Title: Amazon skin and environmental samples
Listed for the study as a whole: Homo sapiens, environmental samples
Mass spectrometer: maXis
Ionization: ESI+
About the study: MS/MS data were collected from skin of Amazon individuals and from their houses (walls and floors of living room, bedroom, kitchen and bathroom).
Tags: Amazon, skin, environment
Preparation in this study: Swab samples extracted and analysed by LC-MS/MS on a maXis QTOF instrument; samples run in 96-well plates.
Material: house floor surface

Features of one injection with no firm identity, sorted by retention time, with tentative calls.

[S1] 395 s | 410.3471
50-100%: 393.321 [C21H45O6+ loss of NH3]. 15-50%: 133.087,239.150 [C10H23O6+],394.323. 0-15%: 85.100,89.059,97.101 [C7H13+],135.124,150.141,157.099,161.131,213.165 [C16H21+],221.139,263.236 [C18H31O+],313.289,349.288,393.242,408.239.
Assignment: Tentative composition C21H48NO6+. A better scan would help confirm this.
Possible structures for C21H44O6 [M+NH4]+ (probability): 24% 2-[2-[2-[2-(2-undecoxyethoxy)ethoxy]ethoxy]ethoxy]ethanol, CCCCCCCCCCCOCCOCCOCCOCCOCCO | 3% CCCCCCC(CCCC)OCCOCCOCCOCCOCCO | 73% not listed

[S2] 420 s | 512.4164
50-100%: 495.389 [C26H55O8+ loss of NH3],512.416 [precursor]. 15-50%: 89.060 [C4H9O2+],133.085 [C6H13O3+],496.393. 0-15%: 111.116 [C8H15+],169.192,175.099,177.112 [C8H17O4+],213.221 [C14H29O+],221.139 [C10H21O5+],257.249 [C16H33O2+],265.167,267.174,301.274,327.202 [C14H31O8+],341.308,497.399.
Assignment: Tentatively Dodecylheptaglycol, CCCCCCCCCCCCOCCOCCOCCOCCOCCOCCOCCO or a related isomer (C26H54O8, [M+NH4]+). Likely class: Organooxygen compounds.
Possible structures for C26H54O8 [M+NH4]+ (probability): 66% Dodecylheptaglycol, CCCCCCCCCCCCOCCOCCOCCOCCOCCOCCOCCO | 34% not listed

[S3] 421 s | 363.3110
50-100%: 363.310 [precursor]. 15-50%: 89.060,133.086,195.124 [C8H19O5+]. 0-15%: 85.101 [C6H13+],97.099,99.116 [C7H15+],111.115,113.133 [C8H17+],169.193,177.112,196.127,257.248 [C16H33O2+],258.250,301.274 [C18H37O3+ loss of C2H6O2],308.293,319.284 [C18H39O4+ loss of C2H4O],361.366.
Assignment: Tentatively 3,6,9,12-Tetraoxatetracosan-1-ol, CCCCCCCCCCCCOCCOCCOCCOCCO or a related isomer (C20H42O5, [M+H]+). Likely class: Organooxygen compounds.
Possible structures for C20H42O5 [M+H]+ (probability): 40% 3,6,9,12-Tetraoxatetracosan-1-ol, CCCCCCCCCCCCOCCOCCOCCOCCO | 60% not listed

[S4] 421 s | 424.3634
50-100%: 407.336 [C22H47O6+ loss of NH3]. 15-50%: 408.340. 0-15%: 89.060,113.130,133.087,151.094,161.134,177.110,179.118,189.161,195.121,239.148 [C10H23O6+],257.248,301.266,405.343,409.344,422.239,424.365 [precursor].
Assignment: Likely Laureth-5, CCCCCCCCCCCCOCCOCCOCCOCCOCCO or a close isomer (C22H46O6, [M+NH4]+).
Possible structures for C22H46O6 [M+NH4]+ (probability): 83% Laureth-5, CCCCCCCCCCCCOCCOCCOCCOCCOCCO | 17% not listed

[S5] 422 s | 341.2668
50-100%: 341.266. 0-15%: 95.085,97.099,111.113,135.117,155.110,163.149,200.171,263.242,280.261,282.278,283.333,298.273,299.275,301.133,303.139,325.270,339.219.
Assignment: Tentative composition C18H38NaO4+. Another ion of the same compound would help confirm this.

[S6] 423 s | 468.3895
50-100%: 451.363 [C24H51O7+ loss of NH3],468.388 [precursor]. 15-50%: 89.059,133.085,177.112,257.248 [C16H33O2+],283.175 [C12H27O7+],452.366. 0-15%: 137.061,161.120,169.197,170.209,243.231 [C15H31O2+],363.295,393.317,407.340,453.367,456.293.
Assignment: Tentatively Hexaethylene glycol monododecyl ether, CCCCCCCCCCCCOCCOCCOCCOCCOCCOCCO or a related isomer (C24H50O7, [M+NH4]+). Likely class: Organooxygen compounds.
Possible structures for C24H50O7 [M+NH4]+ (probability): 65% Hexaethylene glycol monododecyl ether, CCCCCCCCCCCCOCCOCCOCCOCCOCCOCCO | 35% not listed

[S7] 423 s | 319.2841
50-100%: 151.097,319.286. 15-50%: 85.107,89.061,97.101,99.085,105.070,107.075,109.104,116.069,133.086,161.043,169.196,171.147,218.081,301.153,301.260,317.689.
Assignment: Tentative composition C18H39O4+. Much of the strong signal is not assigned to this ion.

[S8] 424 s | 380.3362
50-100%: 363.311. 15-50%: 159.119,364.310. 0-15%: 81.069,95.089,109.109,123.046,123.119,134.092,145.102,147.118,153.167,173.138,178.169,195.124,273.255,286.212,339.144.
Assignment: Tentative composition C20H46NO5+. A better scan would help confirm this. Much of the strong signal is not assigned to this ion.

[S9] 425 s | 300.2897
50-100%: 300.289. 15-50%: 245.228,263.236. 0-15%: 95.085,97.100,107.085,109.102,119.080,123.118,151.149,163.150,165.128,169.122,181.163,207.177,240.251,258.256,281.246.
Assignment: Ion formula C18H38NO2+; adduct and structure open.

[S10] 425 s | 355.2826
50-100%: 245.226 [C18H29+],263.237 [C18H31O+ loss of C3H8O3],337.271,355.283 [precursor]. 15-50%: 95.086 [C7H11+],121.099,123.119,161.132 [C12H17+],165.165 [C12H21+]. 0-15%: 97.067,99.063,125.135,133.103,147.121,163.147,175.147 [C13H19+],264.241,338.272.
Assignment: Likely the lipid MG 18:2 (C21H38O4, [M+H]+).

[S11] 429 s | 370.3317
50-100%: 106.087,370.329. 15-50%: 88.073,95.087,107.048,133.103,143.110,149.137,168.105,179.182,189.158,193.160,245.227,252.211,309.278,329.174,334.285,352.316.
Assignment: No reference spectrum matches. No formula scored well. By mass alone: 106.087 C4H12NO2+.

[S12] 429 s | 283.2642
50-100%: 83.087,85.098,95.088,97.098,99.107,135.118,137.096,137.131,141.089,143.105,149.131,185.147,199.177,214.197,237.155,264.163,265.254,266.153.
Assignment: Ion formula C18H35O2+; adduct and structure open. A better scan would help confirm this. Much of the strong signal is not assigned to this ion.

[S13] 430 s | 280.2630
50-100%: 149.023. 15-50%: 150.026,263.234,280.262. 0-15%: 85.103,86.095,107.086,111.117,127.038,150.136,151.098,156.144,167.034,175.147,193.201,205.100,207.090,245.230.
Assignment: Tentative composition C18H34NO+. Much of the strong signal is not assigned to this ion.

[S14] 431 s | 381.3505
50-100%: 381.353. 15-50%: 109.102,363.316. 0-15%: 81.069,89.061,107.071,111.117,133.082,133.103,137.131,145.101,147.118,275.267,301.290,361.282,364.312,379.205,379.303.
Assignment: Tentative composition C28H45+. A better scan would help confirm this.

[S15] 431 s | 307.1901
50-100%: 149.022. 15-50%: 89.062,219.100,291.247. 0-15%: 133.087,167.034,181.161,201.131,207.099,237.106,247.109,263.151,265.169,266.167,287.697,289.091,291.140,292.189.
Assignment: Tentative composition C18H27O4+.

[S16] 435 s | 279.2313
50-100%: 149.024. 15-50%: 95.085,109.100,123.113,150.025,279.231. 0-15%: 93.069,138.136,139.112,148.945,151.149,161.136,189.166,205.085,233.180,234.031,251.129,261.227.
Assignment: Ion formula C18H31O2+; adduct and structure open. A better scan would help confirm this. Much of the strong signal is not assigned to this ion.

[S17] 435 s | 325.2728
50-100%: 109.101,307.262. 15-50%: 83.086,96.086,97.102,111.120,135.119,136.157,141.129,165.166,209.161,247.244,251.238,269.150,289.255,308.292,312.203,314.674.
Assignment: Tentative composition C20H37O3+.

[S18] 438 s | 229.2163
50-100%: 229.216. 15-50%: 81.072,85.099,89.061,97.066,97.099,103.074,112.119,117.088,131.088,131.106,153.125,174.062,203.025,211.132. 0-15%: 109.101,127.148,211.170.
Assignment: Ion formula C14H29O2+; adduct and structure open. Much of the strong signal is not assigned to this ion.

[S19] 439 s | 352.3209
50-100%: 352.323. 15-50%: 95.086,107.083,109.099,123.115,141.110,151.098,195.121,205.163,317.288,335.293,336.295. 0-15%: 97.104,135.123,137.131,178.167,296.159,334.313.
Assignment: Tentatively the lipid NAE 20:2 (C22H41NO2, [M+H]+).

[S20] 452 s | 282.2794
50-100%: 282.280 [precursor]. 15-50%: 247.241 [C18H31+ loss of H2O + NH3]. 0-15%: 93.069 [C7H9+],97.064,97.102 [C7H13+],100.077,107.084,111.080 [C7H11O+],114.093,121.102,128.105,135.116 [C10H15+],139.112 [C9H15O+],142.122 [C8H16NO+],149.132 [C11H17+],156.138 [C9H18NO+],170.155 [C10H20NO+],265.252 [C18H33O+ loss of NH3].
Assignment: Tentatively the lipid FA 18:1 amide (C18H35NO, [M+H]+).

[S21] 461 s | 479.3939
50-100%: 133.086,283.175 [C12H27O7+],479.392 [precursor]. 15-50%: 89.059,177.112,285.277,443.352,461.361. 0-15%: 85.102 [C6H13+],113.132 [C8H17+],178.118,189.090,239.145,241.249,286.281,329.303,425.344,444.355.
Assignment: Tentative composition C26H55O7+. Another ion of the same compound would help confirm this.

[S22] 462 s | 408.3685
50-100%: 391.343 [C22H47O5+ loss of NH3]. 15-50%: 195.123 [C8H19O5+],392.345. 0-15%: 89.060,133.086,151.096,177.112,285.281,347.311,393.349.
Assignment: Tentatively 2-[2-[2-(2-tetradecoxyethoxy)ethoxy]ethoxy]ethanol, CCCCCCCCCCCCCCOCCOCCOCCOCCO or a related isomer (C22H46O5, [M+NH4]+). Likely class: Organooxygen compounds.
Possible structures for C22H46O5 [M+NH4]+ (probability): 61% 2-[2-[2-(2-tetradecoxyethoxy)ethoxy]ethoxy]ethanol, CCCCCCCCCCCCCCOCCOCCOCCOCCO | 39% not listed

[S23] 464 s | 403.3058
50-100%: 171.139 [C10H19O2+]. 15-50%: 172.140. 0-15%: 133.106,135.116 [C10H15+],155.085,167.034,173.133,175.152,177.126,187.145,367.333,385.345,386.345,387.353,401.285,401.298,401.331,401.345.
Assignment: Tentatively Triethylene glycol bis(2-ethylhexanoate), CCCCC(CC)C(=O)OCCOCCOCCOC(=O)C(CC)CCCC or a related isomer (C22H42O6, [M+H]+).
Possible structures for C22H42O6 [M+H]+ (probability): 47% Triethylene glycol bis(2-ethylhexanoate), CCCCC(CC)C(=O)OCCOCCOCCOC(=O)C(CC)CCCC | 5% CCCCC(CC)C(=O)OC(C)OCCOC(C)OC(=O)C(CC)CCCC | 3% CCCC(CCC)C(=O)OCCOCCOCCOC(=O)C(CCC)CCC (in silico) | 45% not listed

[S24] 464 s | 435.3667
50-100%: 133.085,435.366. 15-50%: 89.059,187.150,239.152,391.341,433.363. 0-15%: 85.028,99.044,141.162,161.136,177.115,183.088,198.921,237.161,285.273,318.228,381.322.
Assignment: Tentative composition C24H51O6+. A better scan would help confirm this.

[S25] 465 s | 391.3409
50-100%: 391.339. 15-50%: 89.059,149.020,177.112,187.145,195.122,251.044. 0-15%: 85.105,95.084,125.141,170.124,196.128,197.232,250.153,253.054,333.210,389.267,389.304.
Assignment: Tentative composition C22H47O5+. A better scan would help confirm this. Much of the strong signal is not assigned to this ion.
